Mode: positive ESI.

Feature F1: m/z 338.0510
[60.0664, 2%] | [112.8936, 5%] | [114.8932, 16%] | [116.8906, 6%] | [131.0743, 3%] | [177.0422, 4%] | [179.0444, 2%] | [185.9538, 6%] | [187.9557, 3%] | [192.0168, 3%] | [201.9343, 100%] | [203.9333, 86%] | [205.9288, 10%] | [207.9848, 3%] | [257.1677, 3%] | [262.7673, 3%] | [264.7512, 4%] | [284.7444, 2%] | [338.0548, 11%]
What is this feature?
Likely inorganic or metal-containing ion. Estimated probability 0.80. Retention time: 0.4 min.

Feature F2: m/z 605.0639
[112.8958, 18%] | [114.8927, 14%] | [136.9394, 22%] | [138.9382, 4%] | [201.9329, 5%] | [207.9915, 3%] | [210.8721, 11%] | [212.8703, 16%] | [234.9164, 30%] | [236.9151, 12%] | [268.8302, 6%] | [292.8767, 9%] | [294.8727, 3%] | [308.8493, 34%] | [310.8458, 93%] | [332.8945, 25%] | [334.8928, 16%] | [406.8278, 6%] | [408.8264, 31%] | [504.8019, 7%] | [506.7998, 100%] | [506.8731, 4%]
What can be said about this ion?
Likely inorganic or metal-containing ion. Estimated probability 0.80. Retention time: 0.4 min.

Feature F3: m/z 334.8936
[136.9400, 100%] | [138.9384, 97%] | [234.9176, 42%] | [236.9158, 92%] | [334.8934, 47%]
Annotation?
Likely inorganic or metal-containing ion. Estimated probability 0.80. Retention time: 0.4 min.

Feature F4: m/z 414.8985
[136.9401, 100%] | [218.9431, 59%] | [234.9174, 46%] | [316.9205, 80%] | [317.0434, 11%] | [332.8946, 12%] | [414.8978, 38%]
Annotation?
Likely inorganic or metal-containing ion. Estimated probability 0.80. Retention time: 0.4 min.

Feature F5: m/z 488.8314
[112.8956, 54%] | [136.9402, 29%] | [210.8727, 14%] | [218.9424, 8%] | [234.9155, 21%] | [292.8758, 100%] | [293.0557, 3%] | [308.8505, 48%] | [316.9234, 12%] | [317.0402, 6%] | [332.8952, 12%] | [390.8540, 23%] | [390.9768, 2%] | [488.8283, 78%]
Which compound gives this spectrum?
Likely inorganic or metal-containing ion. Estimated probability 0.80. Retention time: 0.4 min.

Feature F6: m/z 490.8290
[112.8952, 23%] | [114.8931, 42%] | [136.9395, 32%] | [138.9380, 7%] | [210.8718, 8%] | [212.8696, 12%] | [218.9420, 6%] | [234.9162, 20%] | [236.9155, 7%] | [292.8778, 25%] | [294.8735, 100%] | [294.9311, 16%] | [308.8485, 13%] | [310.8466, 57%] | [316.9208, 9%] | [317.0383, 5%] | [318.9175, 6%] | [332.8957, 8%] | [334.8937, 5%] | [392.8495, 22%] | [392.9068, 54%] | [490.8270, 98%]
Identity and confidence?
Likely inorganic or metal-containing ion. Estimated probability 0.80. Retention time: 0.4 min.

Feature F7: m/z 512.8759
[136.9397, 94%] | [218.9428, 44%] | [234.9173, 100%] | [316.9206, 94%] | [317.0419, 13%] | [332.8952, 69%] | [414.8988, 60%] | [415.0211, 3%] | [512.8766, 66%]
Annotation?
Likely inorganic or metal-containing ion. Estimated probability 0.80. Retention time: 0.4 min.

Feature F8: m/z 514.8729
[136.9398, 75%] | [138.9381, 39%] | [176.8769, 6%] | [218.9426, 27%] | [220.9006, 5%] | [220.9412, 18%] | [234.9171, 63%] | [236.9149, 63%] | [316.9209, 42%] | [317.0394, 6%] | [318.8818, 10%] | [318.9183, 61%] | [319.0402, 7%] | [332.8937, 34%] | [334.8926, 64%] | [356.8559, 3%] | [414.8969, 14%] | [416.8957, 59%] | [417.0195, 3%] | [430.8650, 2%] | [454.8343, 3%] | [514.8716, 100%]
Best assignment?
Likely inorganic or metal-containing ion. Estimated probability 0.80. Retention time: 0.4 min.

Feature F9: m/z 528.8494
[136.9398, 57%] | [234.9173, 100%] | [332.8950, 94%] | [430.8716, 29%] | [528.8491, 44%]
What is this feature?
Likely inorganic or metal-containing ion. Estimated probability 0.80. Retention time: 0.4 min.

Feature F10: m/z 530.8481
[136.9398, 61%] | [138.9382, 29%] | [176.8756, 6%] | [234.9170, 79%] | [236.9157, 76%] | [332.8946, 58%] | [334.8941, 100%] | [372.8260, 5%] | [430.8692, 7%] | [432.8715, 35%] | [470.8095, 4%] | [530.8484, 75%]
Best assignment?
Likely inorganic or metal-containing ion. Estimated probability 0.80. Retention time: 0.4 min.

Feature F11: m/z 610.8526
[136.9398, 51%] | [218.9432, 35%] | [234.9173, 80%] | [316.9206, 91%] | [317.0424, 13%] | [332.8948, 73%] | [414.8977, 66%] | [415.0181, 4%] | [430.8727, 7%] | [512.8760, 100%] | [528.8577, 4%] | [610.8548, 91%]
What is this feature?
Likely inorganic or metal-containing ion. Estimated probability 0.80. Retention time: 0.4 min.

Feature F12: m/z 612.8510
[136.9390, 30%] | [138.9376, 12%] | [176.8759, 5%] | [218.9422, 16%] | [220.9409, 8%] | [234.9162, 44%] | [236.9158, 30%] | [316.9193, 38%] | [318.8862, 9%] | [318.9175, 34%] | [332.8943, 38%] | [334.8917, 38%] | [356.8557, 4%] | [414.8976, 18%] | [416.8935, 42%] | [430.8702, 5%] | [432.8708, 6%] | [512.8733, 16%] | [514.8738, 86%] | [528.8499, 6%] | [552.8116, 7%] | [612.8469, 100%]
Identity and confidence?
Likely inorganic or metal-containing ion. Estimated probability 0.80. Retention time: 0.4 min.

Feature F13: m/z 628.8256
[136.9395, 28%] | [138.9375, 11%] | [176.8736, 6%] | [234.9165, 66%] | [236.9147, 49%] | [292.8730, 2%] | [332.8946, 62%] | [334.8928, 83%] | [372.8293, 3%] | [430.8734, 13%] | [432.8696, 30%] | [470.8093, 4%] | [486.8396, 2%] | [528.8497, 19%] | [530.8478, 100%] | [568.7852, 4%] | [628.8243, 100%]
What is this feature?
Likely inorganic or metal-containing ion. Estimated probability 0.80. Retention time: 0.4 min.

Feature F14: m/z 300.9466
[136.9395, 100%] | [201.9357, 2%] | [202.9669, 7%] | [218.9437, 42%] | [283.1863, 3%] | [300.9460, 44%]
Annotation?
Likely inorganic or metal-containing ion. Estimated probability 0.80. Retention time: 0.5 min.

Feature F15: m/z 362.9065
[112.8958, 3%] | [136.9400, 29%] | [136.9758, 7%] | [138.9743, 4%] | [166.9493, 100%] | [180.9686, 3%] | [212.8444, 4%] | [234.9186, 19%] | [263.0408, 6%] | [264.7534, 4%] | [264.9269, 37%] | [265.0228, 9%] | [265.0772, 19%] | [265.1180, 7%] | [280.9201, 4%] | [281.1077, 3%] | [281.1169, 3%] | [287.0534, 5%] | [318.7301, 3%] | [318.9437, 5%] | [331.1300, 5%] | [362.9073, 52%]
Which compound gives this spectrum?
Likely inorganic or metal-containing ion. Estimated probability 0.80. Retention time: 0.5 min.

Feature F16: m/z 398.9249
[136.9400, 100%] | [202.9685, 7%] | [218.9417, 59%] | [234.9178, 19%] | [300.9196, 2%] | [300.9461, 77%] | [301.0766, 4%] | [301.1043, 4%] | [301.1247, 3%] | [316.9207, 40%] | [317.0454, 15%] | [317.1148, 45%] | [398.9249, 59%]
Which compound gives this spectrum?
Likely inorganic or metal-containing ion. Estimated probability 0.80. Retention time: 0.5 min.

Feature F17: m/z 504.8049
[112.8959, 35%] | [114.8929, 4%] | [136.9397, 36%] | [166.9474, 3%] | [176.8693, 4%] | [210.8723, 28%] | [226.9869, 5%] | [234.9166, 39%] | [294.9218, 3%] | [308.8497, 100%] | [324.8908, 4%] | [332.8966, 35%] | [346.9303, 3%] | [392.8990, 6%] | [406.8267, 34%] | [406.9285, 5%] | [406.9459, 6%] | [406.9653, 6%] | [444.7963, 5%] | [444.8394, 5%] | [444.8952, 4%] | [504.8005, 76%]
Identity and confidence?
Likely inorganic or metal-containing ion. Estimated probability 0.80. Retention time: 0.5 min.

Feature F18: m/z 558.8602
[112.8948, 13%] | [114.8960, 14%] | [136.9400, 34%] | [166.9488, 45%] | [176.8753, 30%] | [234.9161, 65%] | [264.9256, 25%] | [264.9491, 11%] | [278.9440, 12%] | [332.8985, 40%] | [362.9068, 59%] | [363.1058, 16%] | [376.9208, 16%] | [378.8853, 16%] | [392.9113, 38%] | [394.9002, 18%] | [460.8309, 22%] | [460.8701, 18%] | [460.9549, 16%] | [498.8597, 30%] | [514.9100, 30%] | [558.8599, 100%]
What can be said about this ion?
Likely inorganic or metal-containing ion. Estimated probability 0.65. Retention time: 0.5 min.

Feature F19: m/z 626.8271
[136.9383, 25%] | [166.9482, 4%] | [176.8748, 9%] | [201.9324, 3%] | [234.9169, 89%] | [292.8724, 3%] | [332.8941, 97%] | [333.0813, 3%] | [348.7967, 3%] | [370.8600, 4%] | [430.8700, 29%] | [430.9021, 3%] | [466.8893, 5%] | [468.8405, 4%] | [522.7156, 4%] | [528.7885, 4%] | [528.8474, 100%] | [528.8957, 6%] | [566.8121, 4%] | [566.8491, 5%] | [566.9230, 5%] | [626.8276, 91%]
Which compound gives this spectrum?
Likely inorganic or metal-containing ion. Estimated probability 0.80. Retention time: 0.5 min.

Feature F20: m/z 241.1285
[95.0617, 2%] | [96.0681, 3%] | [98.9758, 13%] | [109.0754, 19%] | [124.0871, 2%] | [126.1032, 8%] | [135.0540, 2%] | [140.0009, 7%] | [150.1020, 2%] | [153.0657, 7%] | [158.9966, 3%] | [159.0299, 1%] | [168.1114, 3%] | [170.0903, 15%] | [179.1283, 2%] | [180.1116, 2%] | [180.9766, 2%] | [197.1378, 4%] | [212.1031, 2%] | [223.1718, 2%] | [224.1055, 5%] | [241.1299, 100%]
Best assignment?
Tentative composition C10H17N4O3+. The call may need more than this one scan. Retention time: 0.5 min.

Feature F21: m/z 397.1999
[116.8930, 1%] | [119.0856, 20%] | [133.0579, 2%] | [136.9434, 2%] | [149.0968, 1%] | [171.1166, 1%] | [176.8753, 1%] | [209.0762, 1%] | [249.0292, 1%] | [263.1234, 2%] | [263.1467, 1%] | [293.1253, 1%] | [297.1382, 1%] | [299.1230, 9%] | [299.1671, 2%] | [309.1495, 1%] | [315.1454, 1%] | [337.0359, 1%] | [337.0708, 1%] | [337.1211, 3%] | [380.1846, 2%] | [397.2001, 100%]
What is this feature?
Composition C24H29O5+; not identified further. A better scan would help confirm this. Estimated probability 0.91. Retention time: 0.5 min.
Possible structures for C24H30O6 [M+H-H2O]+ (probability): Dimethyldibenzylidene sorbitol, Cc1ccc(C2OC3COC(c4ccc(C)c(C)c4)OC3C(C(O)CO)O2)cc1C 0.17; Cc1ccc(C)c(C2OC3COC(c4cc(C)ccc4C)OC3C(C(O)CO)O2)c1 0.06; other 0.77
Peak formulas, by exact mass: m/z 397.2001 C24H29O5+ (precursor); m/z 309.1495 C20H21O3+ (C4H8O2 lost); m/z 171.1166 C13H15+; m/z 149.0968 C10H13O+; m/z 119.0856 C9H11+

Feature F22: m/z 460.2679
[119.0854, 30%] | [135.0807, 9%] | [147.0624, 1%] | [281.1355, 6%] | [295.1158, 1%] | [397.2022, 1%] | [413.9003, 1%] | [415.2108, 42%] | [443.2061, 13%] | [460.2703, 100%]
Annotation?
Tentative composition C26H38NO6+. Estimated probability 0.59. Retention time: 0.6 min.
Peak formulas, by exact mass: m/z 460.2703 C26H38NO6+ (precursor); m/z 415.2108 C24H31O6+ (C2H7N lost); m/z 135.0807 C9H11O+; m/z 119.0854 C9H11+

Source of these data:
Sample origin: Mus musculus
Genotype: wild type
Material: tibialis anterior skeletal muscle
Method: positive mode
Study: Metabolomics Workbench ST000753 - GNPS - Comparison of the metabolome and lipidome of wild type and mdx/mTR mice
Keywords: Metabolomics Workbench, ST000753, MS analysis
